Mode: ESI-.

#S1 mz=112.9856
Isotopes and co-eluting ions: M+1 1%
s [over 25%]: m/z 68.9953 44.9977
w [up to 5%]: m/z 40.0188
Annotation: Likely Trifluoroacetic acid, O=C(O)C(F)(F)F (C2HF3O2, [M-H]-). Class: Carboxylic acids and derivatives. Observed at 9.6 min. CE 35.
Possible structures for C2HF3O2 [M-H]- (probability): Trifluoroacetic acid, O=C(O)C(F)(F)F 0.81; other 0.19
Assigned peaks: m/z 68.9953 CF3- (loss of CO2)

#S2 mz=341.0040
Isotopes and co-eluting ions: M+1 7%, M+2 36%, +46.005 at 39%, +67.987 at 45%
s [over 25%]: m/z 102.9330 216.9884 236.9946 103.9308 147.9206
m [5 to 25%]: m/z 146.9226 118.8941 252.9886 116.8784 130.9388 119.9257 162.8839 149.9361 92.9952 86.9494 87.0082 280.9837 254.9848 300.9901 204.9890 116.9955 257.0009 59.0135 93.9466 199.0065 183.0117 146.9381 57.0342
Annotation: Likely nickel adduct ion: NiC10H11N4O6-. Observed at 9.7 min. CE 35.

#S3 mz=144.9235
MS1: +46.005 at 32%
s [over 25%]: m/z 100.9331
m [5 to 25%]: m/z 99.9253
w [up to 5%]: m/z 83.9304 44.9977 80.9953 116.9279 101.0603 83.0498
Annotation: Reads as inorganic or metal-containing ion. Observed at 9.7 min. CE 35.

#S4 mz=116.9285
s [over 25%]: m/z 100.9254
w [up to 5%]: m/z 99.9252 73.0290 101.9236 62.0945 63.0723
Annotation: Reads as inorganic or metal-containing ion. Observed at 9.7 min. CE 35.

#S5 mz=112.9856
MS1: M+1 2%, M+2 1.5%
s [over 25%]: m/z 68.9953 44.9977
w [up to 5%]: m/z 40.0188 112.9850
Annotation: Likely Trifluoroacetic acid, O=C(O)C(F)(F)F (C2HF3O2, [M-H]-). Class: Carboxylic acids and derivatives. Observed at 9.7 min. CE 35.
Possible structures for C2HF3O2 [M-H]- (probability): Trifluoroacetic acid, O=C(O)C(F)(F)F 0.81; other 0.19
Assigned peaks: m/z 68.9953 CF3- (loss of CO2); m/z 112.9850 C2F3O2- precursor

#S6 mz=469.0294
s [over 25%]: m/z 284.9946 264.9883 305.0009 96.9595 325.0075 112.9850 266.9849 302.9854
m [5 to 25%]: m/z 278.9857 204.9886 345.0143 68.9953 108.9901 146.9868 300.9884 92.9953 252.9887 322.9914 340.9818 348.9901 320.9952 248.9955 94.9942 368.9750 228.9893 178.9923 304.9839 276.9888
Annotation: Reads as metal adduct ion. The spectrum may be mixed. Observed at 9.7 min. CE 35.

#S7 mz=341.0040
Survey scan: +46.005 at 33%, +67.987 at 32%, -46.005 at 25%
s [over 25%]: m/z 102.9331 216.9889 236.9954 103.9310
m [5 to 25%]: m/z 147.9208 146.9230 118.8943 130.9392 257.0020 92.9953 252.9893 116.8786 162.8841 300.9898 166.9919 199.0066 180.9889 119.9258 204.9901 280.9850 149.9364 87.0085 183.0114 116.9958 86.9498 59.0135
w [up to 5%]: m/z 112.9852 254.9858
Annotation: Likely nickel adduct ion: NiC10H11N4O6-. Observed at 9.7 min. CE 35.

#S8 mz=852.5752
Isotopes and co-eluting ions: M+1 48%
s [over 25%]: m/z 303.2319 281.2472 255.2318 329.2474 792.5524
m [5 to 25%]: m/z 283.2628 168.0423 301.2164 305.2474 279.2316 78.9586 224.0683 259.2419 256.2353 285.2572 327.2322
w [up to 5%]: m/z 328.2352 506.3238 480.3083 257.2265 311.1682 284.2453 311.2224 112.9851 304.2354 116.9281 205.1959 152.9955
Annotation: Best ion formula, uncertain: C45H84NNaO10P-. Another ion of the same compound would help confirm this. Observed at 9.7 min. CE 35.
Assigned peaks: m/z 78.9586 O3P-; m/z 255.2318 C16H31O2-; m/z 259.2419 C19H31-; m/z 279.2316 C18H31O2-; m/z 281.2472 C18H33O2-; m/z 283.2628 C18H35O2-; m/z 285.2572 C21H33-; m/z 301.2164 C20H29O2-; m/z 303.2319 C20H31O2-; m/z 305.2474 C20H33O2-; m/z 327.2322 C22H31O2-; m/z 329.2474 C22H33O2-; m/z 792.5524 C45H79NO8P- (loss of H5NaO2)

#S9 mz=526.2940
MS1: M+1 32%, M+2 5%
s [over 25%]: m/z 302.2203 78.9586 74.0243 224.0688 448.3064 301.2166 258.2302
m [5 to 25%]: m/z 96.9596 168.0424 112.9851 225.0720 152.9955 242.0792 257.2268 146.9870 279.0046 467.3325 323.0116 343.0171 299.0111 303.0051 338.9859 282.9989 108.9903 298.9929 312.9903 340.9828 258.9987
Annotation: Best ion formula, uncertain: C27H45NO7P-. Observed at 9.7 min. CE 35.
Assigned peaks: m/z 74.0243 C2H4NO2-; m/z 78.9586 O3P-; m/z 152.9955 C3H6O5P-; m/z 168.0424 C4H11NO4P-; m/z 224.0688 C7H15NO5P-; m/z 242.0792 C7H17NO6P-; m/z 257.2268 C19H29-; m/z 279.0046 C12H8O6P-; m/z 282.9989 C11H8O7P-; m/z 301.2166 C20H29O2-

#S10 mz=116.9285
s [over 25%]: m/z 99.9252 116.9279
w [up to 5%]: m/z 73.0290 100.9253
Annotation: Reads as inorganic or metal-containing ion. This scan alone may not settle the call. Observed at 9.7 min. CE 35.

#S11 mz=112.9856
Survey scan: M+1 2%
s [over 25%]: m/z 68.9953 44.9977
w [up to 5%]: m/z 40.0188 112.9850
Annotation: Likely Trifluoroacetic acid, O=C(O)C(F)(F)F (C2HF3O2, [M-H]-). Class: Carboxylic acids and derivatives. Observed at 9.7 min. CE 35.
Possible structures for C2HF3O2 [M-H]- (probability): Trifluoroacetic acid, O=C(O)C(F)(F)F 0.81; other 0.19
Assigned peaks: m/z 68.9953 CF3- (loss of CO2); m/z 112.9850 C2F3O2- precursor

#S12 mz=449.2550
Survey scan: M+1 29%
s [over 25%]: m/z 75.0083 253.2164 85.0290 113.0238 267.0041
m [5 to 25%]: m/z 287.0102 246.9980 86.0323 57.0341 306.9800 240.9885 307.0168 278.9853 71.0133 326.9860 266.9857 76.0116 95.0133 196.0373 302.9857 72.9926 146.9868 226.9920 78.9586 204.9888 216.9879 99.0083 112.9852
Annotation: Ion C25H37O7-, likely [M-H]- of C25H38O7; structure open. This scan alone may not settle the call. Observed at 9.7 min. CE 35.
Possible structures for C25H38O7 [M-H]- (probability): CC12C=CCC1C1CCC3CC(OC4OC(C(=O)O)C(O)C(O)C4O)CCC3(C)C1CC2 0.36; other 0.64
Assigned peaks: m/z 57.0341 C3H5O-; m/z 71.0133 C3H3O2-; m/z 72.9926 C2HO3-; m/z 75.0083 C2H3O3-; m/z 85.0290 C4H5O2-; m/z 95.0133 C5H3O2-; m/z 99.0083 C4H3O3-; m/z 113.0238 C5H5O3-; m/z 253.2164 C16H29O2- (loss of C9H8O5)

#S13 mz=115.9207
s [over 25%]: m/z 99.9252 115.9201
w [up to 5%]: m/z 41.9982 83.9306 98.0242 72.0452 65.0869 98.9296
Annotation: Reads as inorganic or metal-containing ion. This scan alone may not settle the call. Observed at 9.7 min. CE 35.

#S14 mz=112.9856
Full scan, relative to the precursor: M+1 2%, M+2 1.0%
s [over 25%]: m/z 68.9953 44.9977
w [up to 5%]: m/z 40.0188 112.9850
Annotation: Likely Trifluoroacetic acid, O=C(O)C(F)(F)F (C2HF3O2, [M-H]-). Class: Carboxylic acids and derivatives. Observed at 9.8 min. CE 35.
Possible structures for C2HF3O2 [M-H]- (probability): Trifluoroacetic acid, O=C(O)C(F)(F)F 0.81; other 0.19
Assigned peaks: m/z 68.9953 CF3- (loss of CO2); m/z 112.9850 C2F3O2- precursor

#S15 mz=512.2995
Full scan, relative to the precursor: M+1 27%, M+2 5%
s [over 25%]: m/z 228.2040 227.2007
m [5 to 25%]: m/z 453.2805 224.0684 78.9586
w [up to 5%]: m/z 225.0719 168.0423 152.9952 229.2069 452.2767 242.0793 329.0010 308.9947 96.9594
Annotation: The ion is C23H47NO9P-. Some main peaks are unassigned, so the spectrum may be mixed. Observed at 9.8 min. CE 35.

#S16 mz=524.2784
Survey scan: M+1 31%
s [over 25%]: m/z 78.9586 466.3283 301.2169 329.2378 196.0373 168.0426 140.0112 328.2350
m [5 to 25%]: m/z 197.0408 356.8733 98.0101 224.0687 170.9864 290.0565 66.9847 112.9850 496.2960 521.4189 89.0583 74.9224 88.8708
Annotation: Best ion formula, uncertain: C27H43NO7P-. Observed at 9.8 min. CE 35.
Assigned peaks: m/z 78.9586 O3P-; m/z 140.0112 C2H7NO4P-; m/z 168.0426 C4H11NO4P-; m/z 196.0373 C5H11NO5P-; m/z 224.0687 C7H15NO5P-

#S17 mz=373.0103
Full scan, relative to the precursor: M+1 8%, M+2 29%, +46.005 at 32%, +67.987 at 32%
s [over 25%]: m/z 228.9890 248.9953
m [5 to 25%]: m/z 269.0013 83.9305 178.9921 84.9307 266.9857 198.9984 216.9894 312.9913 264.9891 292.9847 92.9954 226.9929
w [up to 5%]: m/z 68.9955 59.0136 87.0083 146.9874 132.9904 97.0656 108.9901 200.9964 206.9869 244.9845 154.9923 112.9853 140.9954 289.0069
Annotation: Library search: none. Ranked ion formulas (unconfirmed): C16H9ClF3O5- (74% of fragment height). Observed at 9.8 min. CE 35.

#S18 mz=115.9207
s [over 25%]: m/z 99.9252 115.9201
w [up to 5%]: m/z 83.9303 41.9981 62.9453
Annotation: Reads as inorganic or metal-containing ion. This scan alone may not settle the call. Observed at 9.8 min. CE 35.

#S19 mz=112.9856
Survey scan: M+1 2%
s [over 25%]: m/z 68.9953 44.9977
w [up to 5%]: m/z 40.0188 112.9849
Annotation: Likely Trifluoroacetic acid, O=C(O)C(F)(F)F (C2HF3O2, [M-H]-). Class: Carboxylic acids and derivatives. Observed at 9.8 min. CE 35.
Possible structures for C2HF3O2 [M-H]- (probability): Trifluoroacetic acid, O=C(O)C(F)(F)F 0.81; other 0.19
Assigned peaks: m/z 68.9953 CF3- (loss of CO2); m/z 112.9849 C2F3O2- precursor

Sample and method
Organism: Homo sapiens
Mass spectrometer: Thermo Orbitrap Fusion Lumos Tribrid
Time: day 28 after CAR T infusion
Treatment: CD19 CAR T cell therapy
Clinical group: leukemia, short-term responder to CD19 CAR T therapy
Material: bone marrow serum
Method: reversed-phase negative
Run details: sample source: Bone marrow serum
Title: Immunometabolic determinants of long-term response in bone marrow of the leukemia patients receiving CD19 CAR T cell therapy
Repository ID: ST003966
